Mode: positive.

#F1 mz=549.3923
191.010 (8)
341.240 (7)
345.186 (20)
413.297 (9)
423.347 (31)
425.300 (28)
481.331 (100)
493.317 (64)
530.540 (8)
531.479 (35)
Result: Tentative composition C36H53O4+. RT = 16.5 min

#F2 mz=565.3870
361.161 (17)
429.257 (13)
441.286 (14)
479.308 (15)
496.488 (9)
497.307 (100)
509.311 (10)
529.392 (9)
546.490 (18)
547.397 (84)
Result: Tentative composition C36H53O5+. This scan alone may not settle the call. Much of the strong signal is not assigned to this ion. RT = 11.3 min

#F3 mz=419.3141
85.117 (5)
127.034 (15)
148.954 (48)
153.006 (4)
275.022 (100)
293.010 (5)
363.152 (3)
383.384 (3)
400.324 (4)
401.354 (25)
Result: Ion formula C26H43O4+; adduct and structure open. This scan alone may not settle the call. Much of the strong signal is not assigned to this ion. RT = 15.0 min

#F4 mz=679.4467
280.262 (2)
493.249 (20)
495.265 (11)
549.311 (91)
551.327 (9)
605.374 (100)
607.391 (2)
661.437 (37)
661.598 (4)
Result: Losses from the precursor: H2O to 661.437. Ranked ion formulas (unconfirmed): C44H59N2O4+ 0.56. Top candidate: [M+H]+ of C44H58N2O4. If C44H59N2O4+: assigned ions: 661.437 C44H57N2O3+, 605.374 C40H49N2O3+, 549.311 C36H41N2O3+, 495.265 C32H35N2O3+, 493.249 C32H33N2O3+. RT = 16.6 min

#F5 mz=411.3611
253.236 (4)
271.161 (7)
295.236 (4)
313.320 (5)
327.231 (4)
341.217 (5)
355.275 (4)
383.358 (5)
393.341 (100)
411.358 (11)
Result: Tentative composition C29H47O+. Much of the strong signal is not assigned to this ion. RT = 14.7 min

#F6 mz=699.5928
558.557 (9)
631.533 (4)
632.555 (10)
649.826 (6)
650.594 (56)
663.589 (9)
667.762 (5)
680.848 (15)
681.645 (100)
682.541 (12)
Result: Reads as inorganic or metal-containing ion. Confidence 0.65. RT = 16.0 min

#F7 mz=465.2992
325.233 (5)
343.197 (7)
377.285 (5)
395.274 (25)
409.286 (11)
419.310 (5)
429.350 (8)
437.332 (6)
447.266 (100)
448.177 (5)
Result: Tentative composition C30H41O4+. This scan alone may not settle the call. Much of the strong signal is not assigned to this ion. RT = 11.8 min

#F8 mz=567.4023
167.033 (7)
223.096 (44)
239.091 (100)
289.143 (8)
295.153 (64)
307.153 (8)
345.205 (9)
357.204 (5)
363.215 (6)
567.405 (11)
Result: Tentatively Furoadhyperforin B, CCC(C)C(=O)C12C(=O)C3=C(OC(C(C)(C)O)C3)C(CC=C(C)C)(CC(CC=C(C)C)C1(C)CCC=C(C)C)C2=O or a related isomer (C36H54O5, [M+H]+). Class: Prenol lipids. Confidence 0.52. RT = 13.6 min.
Assigned peaks: 167.033 C8H7O4+; 223.096 C12H15O4+; 239.091 C12H15O5+; 289.143 C17H21O4+; 295.153 C16H23O5+; 307.153 C17H23O5+; 345.205 C21H29O4+; 357.204 C22H29O4+; 363.215 C21H31O5+; 567.405 C36H55O5+ precursor

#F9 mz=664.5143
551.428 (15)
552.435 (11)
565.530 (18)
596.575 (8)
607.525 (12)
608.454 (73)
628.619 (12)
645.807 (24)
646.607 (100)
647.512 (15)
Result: Reads as inorganic or metal-containing ion. Confidence 0.65. RT = 11.5 min

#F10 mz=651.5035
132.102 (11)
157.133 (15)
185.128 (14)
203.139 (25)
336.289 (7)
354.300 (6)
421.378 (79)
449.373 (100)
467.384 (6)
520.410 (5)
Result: Fragments with one fitting formula: 157.133 C8H17N2O+, 132.102 C6H14NO2+. RT = 12.9 min

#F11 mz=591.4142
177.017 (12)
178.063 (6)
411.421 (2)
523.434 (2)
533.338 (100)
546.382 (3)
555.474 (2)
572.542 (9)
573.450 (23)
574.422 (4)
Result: Ranked ion formulas (unconfirmed): C35H60O5P+ 0.09. RT = 11.0 min

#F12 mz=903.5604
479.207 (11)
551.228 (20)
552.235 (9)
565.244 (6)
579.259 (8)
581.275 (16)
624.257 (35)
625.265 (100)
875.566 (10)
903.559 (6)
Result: Tentative composition C55H75N4O7+. Confidence 0.53. RT = 13.5 min.
Assigned peaks: 551.228 C32H31N4O5+; 552.235 C34H34NO6+; 565.244 C33H33N4O5+; 579.259 C34H35N4O5+; 581.275 C34H37N4O5+; 624.257 C35H36N4O7+•; 625.265 C35H37N4O7+; 875.566 C54H75N4O6+ (loss of CO); 903.559 C55H75N4O7+ precursor

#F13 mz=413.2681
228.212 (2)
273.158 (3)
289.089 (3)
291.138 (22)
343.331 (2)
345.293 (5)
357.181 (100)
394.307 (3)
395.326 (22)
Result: Tentative composition C26H37O4+. This scan alone may not settle the call. Much of the strong signal is not assigned to this ion. RT = 12.8 min

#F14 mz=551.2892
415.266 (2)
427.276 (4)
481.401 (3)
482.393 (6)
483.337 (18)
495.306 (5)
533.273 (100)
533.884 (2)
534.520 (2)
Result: Tentative composition C35H39N2O4+. RT = 11.8 min

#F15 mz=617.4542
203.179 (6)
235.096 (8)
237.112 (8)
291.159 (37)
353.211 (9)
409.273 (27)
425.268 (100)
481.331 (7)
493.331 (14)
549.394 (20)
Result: Losses from the precursor: C5H8 to 549.394. Ranked ion formulas (unconfirmed): C41H61O4+ 0.87. Top candidate: [M+H]+ of C41H60O4. If C41H61O4+: peaks explained: 549.394 C36H53O4+, 493.331 C32H45O4+, 481.331 C31H45O4+, 425.268 C27H37O4+, 409.273 C27H37O3+, 353.211 C23H29O3+, 291.159 C17H23O4+, 237.112 C13H17O4+, 235.096 C13H15O4+, 203.179 C15H23+. RT = 16.3 min

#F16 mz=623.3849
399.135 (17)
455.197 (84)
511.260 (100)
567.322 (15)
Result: Losses from the precursor: C4H8 to 567.322. Ranked ion formulas (unconfirmed): C38H56O5P+ 0.25. RT = 14.5 min

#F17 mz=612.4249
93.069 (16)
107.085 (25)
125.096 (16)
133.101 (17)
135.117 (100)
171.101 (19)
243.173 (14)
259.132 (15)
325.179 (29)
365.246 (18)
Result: Ranked ion formulas (unconfirmed): C37H58NO6+ 0.81. If C37H58NO6+: peaks explained: 365.246 C25H33O2+, 325.179 C21H25O3+, 259.132 C16H19O3+, 243.173 C17H23O+, 171.101 C9H15O3+, 135.117 C10H15+, 133.101 C10H13+, 125.096 C8H13O+, 107.085 C8H11+, 93.069 C7H9+. RT = 11.1 min

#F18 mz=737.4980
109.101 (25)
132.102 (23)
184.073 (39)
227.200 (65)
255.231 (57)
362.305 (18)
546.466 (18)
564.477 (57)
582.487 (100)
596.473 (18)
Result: Fragments with one fitting formula: 132.102 C6H14NO2+, 109.101 C8H13+. RT = 16.3 min

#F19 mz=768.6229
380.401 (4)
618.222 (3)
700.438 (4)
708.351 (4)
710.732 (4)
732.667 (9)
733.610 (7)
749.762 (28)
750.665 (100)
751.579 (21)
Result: Tentative composition C45H87NO6P+. This scan alone may not settle the call. Much of the strong signal is not assigned to this ion. RT = 12.9 min

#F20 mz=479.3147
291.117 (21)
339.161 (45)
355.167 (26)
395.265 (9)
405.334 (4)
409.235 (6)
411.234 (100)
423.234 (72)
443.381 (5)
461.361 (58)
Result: Tentative composition C31H43O4+. This scan alone may not settle the call. Much of the strong signal is not assigned to this ion. RT = 11.7 min

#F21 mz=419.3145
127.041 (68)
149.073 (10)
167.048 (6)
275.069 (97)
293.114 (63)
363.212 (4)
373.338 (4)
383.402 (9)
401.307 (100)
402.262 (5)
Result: Tentative composition C26H43O4+. Much of the strong signal is not assigned to this ion. RT = 13.7 min

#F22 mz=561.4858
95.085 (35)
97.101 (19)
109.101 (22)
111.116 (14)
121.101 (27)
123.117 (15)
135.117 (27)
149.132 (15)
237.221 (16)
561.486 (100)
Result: Tentative composition C36H65O4+. RT = 14.7 min.
Assigned peaks: 95.085 C7H11+; 97.101 C7H13+; 109.101 C8H13+; 111.116 C8H15+; 121.101 C9H13+; 123.117 C9H15+; 135.117 C10H15+; 149.132 C11H17+; 237.221 C16H29O+; 561.486 C36H65O4+ precursor

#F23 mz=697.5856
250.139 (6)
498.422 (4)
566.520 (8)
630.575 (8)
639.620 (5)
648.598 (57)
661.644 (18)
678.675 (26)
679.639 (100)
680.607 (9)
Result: Reads as inorganic or metal-containing ion. Confidence 0.65. RT = 15.7 min

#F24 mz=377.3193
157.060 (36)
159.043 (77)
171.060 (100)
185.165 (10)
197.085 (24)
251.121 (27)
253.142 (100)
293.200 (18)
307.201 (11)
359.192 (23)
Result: Ion formula C28H41+; adduct and structure open. This scan alone may not settle the call. Much of the strong signal is not assigned to this ion. RT = 11.2 min

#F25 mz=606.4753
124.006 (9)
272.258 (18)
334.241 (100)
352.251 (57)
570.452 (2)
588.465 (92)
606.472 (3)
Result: Tentative composition C33H68NO6S+. Confidence 0.63. RT = 13.5 min.
Assigned peaks: 124.006 C2H6NO3S+; 272.258 C16H34NO2+; 334.241 C17H36NO3S+; 352.251 C17H38NO4S+; 588.465 C33H66NO5S+ (loss of H2O); 606.472 C33H68NO6S+ precursor

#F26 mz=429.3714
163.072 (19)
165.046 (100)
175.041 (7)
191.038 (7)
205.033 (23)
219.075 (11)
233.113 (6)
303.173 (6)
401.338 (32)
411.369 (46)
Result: Ion formula C29H49O2+; adduct and structure open. This scan alone may not settle the call. Much of the strong signal is not assigned to this ion. RT = 16.2 min

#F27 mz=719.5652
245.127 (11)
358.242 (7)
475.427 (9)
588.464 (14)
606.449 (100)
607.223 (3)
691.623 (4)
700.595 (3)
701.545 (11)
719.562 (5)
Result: Ranked ion formulas (unconfirmed): C39H80N2O7P+ 0.12. RT = 14.2 min

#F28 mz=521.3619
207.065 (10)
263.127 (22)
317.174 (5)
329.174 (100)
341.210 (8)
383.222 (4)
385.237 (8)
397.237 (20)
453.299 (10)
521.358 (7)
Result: Ranked ion formulas (unconfirmed): C34H49O4+ 0.90. If C34H49O4+: peaks explained: 453.299 C29H41O4+, 397.237 C25H33O4+, 385.237 C24H33O4+, 383.222 C24H31O4+, 341.210 C22H29O3+, 329.174 C20H25O4+, 317.174 C19H25O4+, 263.127 C15H19O4+, 207.065 C11H11O4+. RT = 11.2 min

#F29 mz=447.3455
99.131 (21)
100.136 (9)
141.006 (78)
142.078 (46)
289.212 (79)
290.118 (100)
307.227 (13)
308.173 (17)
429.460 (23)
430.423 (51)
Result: Tentative composition C28H47O4+. Much of the strong signal is not assigned to this ion. RT = 16.0 min

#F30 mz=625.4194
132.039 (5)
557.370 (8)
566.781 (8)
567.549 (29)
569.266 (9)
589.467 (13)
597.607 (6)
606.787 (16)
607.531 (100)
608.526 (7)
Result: Tentative composition C37H57N2O6+. This scan alone may not settle the call. Much of the strong signal is not assigned to this ion. RT = 11.3 min

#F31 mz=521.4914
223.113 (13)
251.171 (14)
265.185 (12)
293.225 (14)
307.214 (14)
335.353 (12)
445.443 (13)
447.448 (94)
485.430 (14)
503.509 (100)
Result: Ion formula C34H65O3+; adduct and structure open. Another ion of the same compound would help confirm this. Much of the strong signal is not assigned to this ion. RT = 15.3 min

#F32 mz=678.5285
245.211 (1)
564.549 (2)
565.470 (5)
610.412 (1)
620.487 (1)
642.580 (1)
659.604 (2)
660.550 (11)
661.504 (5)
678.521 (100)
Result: Reads as inorganic or metal-containing ion. Confidence 0.65. RT = 11.0 min

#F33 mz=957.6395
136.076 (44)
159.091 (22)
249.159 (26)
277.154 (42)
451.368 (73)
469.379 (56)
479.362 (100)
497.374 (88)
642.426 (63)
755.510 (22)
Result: Fragments with one fitting formula: 159.091 C10H11N2+, 136.076 C8H10NO+. RT = 13.9 min

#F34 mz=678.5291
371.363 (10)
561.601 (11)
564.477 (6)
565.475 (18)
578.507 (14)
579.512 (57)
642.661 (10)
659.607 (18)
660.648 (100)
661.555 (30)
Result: Reads as inorganic or metal-containing ion. Confidence 0.65. RT = 12.2 min

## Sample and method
Source given for the study: soil microbial community
Mass spectrometer: LTQ Orbitrap Velos Pro
Treatment: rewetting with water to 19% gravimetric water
Material: arid grassland soil
Time: 90 min after wet-up
Method: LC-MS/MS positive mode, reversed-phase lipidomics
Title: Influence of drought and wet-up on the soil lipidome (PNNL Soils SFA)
Keywords: soil lipidomics, drought, wet-up
